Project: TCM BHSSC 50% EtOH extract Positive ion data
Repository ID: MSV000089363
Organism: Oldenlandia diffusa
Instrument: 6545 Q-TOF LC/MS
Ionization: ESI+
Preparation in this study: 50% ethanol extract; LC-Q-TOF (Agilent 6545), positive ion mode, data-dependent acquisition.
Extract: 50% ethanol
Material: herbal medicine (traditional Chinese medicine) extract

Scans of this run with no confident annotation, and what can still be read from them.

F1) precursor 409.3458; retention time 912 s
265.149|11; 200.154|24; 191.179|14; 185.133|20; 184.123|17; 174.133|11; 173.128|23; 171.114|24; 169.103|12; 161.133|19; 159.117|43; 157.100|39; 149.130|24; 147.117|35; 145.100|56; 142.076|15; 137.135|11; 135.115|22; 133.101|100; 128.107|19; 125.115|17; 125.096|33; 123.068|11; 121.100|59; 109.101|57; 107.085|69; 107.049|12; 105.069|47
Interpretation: Tentative composition C29H45O+. Estimated probability 0.57.
Peak formulas, by exact mass: m/z 191.179 C14H23+; m/z 185.133 C14H17+; m/z 161.133 C12H17+; m/z 159.117 C12H15+; m/z 157.100 C12H13+; m/z 147.117 C11H15+; m/z 145.100 C11H13+; m/z 135.115 C10H15+; m/z 125.096 C8H13O+; m/z 109.101 C8H13+; m/z 107.085 C8H11+; m/z 107.049 C7H7O+; m/z 105.069 C8H9+

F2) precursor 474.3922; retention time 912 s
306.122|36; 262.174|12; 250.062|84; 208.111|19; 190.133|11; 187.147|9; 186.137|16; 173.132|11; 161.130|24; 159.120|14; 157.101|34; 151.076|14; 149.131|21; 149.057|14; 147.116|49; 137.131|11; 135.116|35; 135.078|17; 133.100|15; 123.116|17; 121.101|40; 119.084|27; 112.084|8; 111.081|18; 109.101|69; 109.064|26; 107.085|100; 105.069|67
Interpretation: Tentative composition C30H52NO3+. Estimated probability 0.57.
Peak formulas, by exact mass: m/z 208.111 C15H14N+; m/z 187.147 C14H19+; m/z 173.132 C13H17+; m/z 157.101 C12H13+; m/z 149.131 C11H17+; m/z 147.116 C11H15+; m/z 137.131 C10H17+; m/z 135.116 C10H15+; m/z 123.116 C9H15+; m/z 119.084 C9H11+; m/z 111.081 C7H11O+; m/z 109.101 C8H13+; m/z 109.064 C7H9O+; m/z 107.085 C8H11+; m/z 105.069 C8H9+

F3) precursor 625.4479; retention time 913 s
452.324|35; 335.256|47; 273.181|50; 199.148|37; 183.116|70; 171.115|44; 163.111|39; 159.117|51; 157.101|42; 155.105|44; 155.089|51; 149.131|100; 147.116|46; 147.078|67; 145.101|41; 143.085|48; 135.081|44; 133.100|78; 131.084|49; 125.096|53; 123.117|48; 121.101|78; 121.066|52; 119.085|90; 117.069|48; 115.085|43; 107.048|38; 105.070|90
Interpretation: Low-mass fragments fit 159.117 C12H15+, 157.101 C12H13+, 145.101 C11H13+, 143.085 C11H11+, 123.117 C9H15+, 121.066 C8H9O+, 117.069 C9H9+, 105.070 C8H9+. Formula: undetermined. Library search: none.

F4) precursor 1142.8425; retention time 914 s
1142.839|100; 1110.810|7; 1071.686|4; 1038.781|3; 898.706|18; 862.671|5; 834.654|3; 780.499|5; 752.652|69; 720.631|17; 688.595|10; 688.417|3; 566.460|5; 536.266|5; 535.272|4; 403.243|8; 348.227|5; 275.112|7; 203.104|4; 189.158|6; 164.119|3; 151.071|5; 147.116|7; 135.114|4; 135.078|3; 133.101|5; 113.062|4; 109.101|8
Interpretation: Low-mass fragments fit 109.101 C8H13+. Formula: undetermined. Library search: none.

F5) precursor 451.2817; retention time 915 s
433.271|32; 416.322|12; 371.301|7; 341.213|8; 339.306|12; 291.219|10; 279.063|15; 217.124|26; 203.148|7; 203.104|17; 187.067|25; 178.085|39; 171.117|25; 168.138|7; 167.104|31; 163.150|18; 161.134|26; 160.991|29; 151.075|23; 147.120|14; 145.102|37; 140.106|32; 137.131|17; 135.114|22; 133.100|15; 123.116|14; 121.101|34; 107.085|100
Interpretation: Mass differences fit H2O to 433.271. Low-mass fragments fit 171.117 C13H15+, 145.102 C11H13+, 123.116 C9H15+, 107.085 C8H11+. Formula: undetermined. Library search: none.

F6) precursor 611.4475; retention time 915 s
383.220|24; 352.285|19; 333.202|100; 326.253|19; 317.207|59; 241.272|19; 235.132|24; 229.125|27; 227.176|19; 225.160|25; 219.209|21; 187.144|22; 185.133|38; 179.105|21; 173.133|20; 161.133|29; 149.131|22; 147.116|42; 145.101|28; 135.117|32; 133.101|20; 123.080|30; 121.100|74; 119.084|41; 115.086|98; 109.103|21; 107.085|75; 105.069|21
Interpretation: Low-mass fragments fit 145.101 C11H13+, 135.117 C10H15+, 115.086 C5H11N2O+, 107.085 C8H11+. Ranked ion formulas (unconfirmed): C30H63N2O10+ (92% of fragment height). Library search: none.

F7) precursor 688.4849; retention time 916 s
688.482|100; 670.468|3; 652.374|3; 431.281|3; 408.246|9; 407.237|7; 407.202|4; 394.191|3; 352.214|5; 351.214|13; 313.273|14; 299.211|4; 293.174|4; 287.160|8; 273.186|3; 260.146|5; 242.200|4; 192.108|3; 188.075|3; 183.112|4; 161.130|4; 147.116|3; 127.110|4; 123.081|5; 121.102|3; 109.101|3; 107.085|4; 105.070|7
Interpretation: Mass differences fit H2O to 670.468. Low-mass fragments fit 123.081 C8H11O+, 109.101 C8H13+, 105.070 C8H9+. Ranked ion formulas (unconfirmed): C35H72NNaO8P+ (96% of fragment height). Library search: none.

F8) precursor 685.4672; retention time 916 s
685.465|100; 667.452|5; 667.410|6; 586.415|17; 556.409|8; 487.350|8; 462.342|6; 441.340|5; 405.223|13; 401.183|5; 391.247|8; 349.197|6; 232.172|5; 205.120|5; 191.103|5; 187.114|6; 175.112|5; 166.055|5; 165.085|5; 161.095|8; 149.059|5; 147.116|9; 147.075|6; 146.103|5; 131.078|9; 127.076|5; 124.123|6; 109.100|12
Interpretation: Mass differences fit H2O to 667.452. Low-mass fragments fit 147.075 C5H11N2O3+, 127.076 C7H11O2+. Formula: undetermined. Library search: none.
